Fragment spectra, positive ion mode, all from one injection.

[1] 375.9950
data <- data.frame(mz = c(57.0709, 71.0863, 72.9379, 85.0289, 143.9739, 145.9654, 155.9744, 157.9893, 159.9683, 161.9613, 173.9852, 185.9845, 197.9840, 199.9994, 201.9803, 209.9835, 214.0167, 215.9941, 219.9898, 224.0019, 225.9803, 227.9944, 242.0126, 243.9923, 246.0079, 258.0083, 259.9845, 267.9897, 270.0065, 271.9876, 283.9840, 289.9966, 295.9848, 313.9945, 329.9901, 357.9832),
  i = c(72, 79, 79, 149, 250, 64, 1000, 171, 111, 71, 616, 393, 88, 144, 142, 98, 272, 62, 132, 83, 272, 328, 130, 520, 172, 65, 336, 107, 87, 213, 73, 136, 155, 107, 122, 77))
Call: Reads as iron adduct ion (FeC8H17N2O9Cl+). Confidence 0.73. RT 2.1 min. CE 30.

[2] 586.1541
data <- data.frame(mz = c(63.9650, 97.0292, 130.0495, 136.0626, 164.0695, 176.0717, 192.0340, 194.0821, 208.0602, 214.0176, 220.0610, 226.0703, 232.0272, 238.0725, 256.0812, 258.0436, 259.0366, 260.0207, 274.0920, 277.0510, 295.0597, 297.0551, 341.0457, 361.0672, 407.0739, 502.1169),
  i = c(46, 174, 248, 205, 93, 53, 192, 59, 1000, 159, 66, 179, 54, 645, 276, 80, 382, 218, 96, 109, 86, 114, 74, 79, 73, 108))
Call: Low-mass fragments fit 136.0626 C5H6N5+, 97.0292 C5H5O2+. Commonly read as 136.0626 (protonated adenine), though other structures fit. RT 2.2 min. CE 30.

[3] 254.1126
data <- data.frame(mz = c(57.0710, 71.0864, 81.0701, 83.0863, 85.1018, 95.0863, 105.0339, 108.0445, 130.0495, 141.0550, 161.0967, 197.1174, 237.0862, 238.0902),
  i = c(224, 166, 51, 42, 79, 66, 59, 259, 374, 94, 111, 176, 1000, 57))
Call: Low-mass fragments fit 141.0550 C7H9O3+, 108.0445 C6H6NO+, 95.0863 C7H11+, 85.1018 C6H13+, 81.0701 C6H9+. RT 2.2 min. CE 30.

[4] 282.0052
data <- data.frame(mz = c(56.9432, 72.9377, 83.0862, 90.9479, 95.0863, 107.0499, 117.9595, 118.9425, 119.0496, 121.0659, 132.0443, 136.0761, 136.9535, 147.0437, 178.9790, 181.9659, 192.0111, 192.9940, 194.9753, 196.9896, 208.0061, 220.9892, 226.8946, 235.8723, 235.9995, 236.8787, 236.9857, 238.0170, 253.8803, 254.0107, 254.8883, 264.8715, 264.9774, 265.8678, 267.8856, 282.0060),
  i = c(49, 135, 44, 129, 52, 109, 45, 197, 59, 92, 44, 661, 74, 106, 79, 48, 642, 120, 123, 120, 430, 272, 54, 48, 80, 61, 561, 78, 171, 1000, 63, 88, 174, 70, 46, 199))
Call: Reads as iron adduct ion (FeC10H12NO5+). Confidence 0.90. RT 2.2 min. CE 30.

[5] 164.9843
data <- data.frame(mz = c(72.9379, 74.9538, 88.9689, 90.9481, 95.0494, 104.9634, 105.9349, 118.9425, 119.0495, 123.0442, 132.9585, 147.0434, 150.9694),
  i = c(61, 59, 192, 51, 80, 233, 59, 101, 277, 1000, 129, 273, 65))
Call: Likely inorganic or metal-containing ion. A better scan would help confirm this. Confidence 0.78. RT 2.3 min. CE 30.

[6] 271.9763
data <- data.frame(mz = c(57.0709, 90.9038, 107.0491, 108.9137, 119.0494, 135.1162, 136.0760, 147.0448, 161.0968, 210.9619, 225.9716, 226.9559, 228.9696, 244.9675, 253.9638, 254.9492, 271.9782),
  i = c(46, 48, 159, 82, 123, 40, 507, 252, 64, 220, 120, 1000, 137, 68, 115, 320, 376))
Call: Likely inorganic or metal-containing ion. Confidence 0.80. RT 2.3 min. CE 30.

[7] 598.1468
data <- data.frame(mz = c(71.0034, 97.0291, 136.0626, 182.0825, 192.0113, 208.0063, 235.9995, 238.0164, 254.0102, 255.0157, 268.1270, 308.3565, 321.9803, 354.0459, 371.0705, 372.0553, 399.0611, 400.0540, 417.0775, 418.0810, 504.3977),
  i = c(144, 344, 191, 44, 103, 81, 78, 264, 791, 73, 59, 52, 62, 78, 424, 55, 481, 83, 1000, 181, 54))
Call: Low-mass fragments fit 136.0626 C5H6N5+, 97.0291 C5H5O2+. Commonly read as 136.0626 (protonated adenine), though other structures fit. Candidate ion formulas, none certain: C20H32N5O12S2+, score 0.35. RT 2.3 min. CE 30.

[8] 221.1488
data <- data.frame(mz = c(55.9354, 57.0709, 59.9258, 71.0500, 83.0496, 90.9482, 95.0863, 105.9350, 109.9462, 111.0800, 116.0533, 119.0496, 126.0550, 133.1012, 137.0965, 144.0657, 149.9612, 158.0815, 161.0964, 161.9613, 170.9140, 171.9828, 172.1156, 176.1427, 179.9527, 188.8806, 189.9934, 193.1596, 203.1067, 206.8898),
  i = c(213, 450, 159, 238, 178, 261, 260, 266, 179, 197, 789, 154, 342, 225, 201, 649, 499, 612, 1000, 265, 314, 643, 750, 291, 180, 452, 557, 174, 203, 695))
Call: Low-mass fragments fit 71.0500 C4H7O+. RT 2.4 min. CE 30.

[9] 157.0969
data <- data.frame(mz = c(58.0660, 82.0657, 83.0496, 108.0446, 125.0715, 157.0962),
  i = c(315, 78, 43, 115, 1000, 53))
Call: Likely formula C7H12N2O2 ([M+H]+, ion C7H13N2O2+). Confidence 0.85. RT 2.4 min. CE 30.
Annotated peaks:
  m/z 58.0660 C3H8N+ (C4H5NO2 lost)
  m/z 82.0657 C5H8N+ (C2H5NO2 lost)
  m/z 83.0496 C5H7O+ (C2H6N2O lost)
  m/z 108.0446 C6H6NO+ (CH7NO lost)
  m/z 125.0715 C6H9N2O+ (CH4O lost)
  m/z 157.0962 precursor

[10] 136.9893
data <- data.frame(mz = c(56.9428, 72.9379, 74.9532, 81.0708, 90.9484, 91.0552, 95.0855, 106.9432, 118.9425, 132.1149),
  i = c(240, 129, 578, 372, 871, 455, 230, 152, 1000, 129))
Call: Likely inorganic or metal-containing ion. Confidence 0.80. RT 2.4 min. CE 30.

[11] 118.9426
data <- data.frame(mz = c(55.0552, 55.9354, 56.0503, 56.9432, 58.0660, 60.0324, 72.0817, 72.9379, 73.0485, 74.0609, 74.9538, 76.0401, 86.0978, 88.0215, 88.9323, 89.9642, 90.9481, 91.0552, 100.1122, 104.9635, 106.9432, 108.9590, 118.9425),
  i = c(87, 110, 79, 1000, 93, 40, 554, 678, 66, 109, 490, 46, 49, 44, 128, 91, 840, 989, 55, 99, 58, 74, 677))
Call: Reads as iron adduct ion (FeCH3O3+). Confidence 0.97. RT 2.5 min. CE 30.

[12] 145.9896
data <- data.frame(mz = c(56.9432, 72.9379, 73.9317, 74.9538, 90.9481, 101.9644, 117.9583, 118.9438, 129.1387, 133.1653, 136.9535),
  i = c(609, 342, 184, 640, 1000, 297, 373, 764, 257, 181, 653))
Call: Likely inorganic or metal-containing ion. Confidence 0.80. RT 2.5 min. CE 30.

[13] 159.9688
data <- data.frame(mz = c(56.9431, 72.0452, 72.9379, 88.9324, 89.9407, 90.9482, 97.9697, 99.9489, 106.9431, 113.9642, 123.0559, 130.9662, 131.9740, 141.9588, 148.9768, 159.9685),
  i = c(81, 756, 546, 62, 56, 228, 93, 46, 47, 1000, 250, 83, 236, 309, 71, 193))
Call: Likely inorganic or metal-containing ion. Confidence 0.80. RT 2.5 min. CE 30.

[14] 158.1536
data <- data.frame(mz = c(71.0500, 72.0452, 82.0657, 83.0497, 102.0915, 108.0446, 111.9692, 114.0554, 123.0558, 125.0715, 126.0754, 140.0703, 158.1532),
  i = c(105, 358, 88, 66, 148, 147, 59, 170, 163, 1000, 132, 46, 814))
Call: Likely formula C9H19NO ([M+H]+, ion C9H20NO+). Some main peaks are unassigned, so the spectrum may be mixed. RT 2.5 min. CE 30.

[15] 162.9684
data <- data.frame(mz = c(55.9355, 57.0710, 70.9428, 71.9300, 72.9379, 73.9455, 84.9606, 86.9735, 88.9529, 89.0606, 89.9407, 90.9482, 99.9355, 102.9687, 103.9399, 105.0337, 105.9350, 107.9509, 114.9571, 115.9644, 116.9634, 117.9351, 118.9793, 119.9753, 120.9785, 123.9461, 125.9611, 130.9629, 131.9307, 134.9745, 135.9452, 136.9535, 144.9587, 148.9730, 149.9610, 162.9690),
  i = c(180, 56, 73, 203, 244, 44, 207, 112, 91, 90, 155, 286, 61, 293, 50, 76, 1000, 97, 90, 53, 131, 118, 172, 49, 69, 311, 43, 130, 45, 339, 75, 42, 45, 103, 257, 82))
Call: Likely inorganic or metal-containing ion. Confidence 0.80. RT 2.5 min. CE 30.

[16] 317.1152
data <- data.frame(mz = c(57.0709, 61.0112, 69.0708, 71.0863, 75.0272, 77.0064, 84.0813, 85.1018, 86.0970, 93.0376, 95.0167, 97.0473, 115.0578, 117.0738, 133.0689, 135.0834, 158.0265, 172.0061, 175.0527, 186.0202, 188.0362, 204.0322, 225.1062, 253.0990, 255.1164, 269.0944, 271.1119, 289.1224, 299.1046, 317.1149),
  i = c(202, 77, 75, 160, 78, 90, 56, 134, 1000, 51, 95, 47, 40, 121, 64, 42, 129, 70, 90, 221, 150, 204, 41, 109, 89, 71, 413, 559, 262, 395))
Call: Losses from the precursor: CO to 289.1224, CH2O2 to 271.1119. Low-mass fragments fit 86.0970 C5H12N+, 85.1018 C6H13+, 84.0813 C5H10N+, 71.0863 C5H11+. Commonly read as 86.0970 (leucine or isoleucine immonium), though other structures fit. Candidate ion formulas, none certain: C13H21N2O5S+, score 0.11. RT 2.6 min. CE 30.

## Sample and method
Organism: Homo sapiens
MS platform: Agilent 6545 QTOF
Material: breast cancer cells
Strain: MDA-MB-231
Genotype: control (empty vector)
Extract: 80% methanol
Run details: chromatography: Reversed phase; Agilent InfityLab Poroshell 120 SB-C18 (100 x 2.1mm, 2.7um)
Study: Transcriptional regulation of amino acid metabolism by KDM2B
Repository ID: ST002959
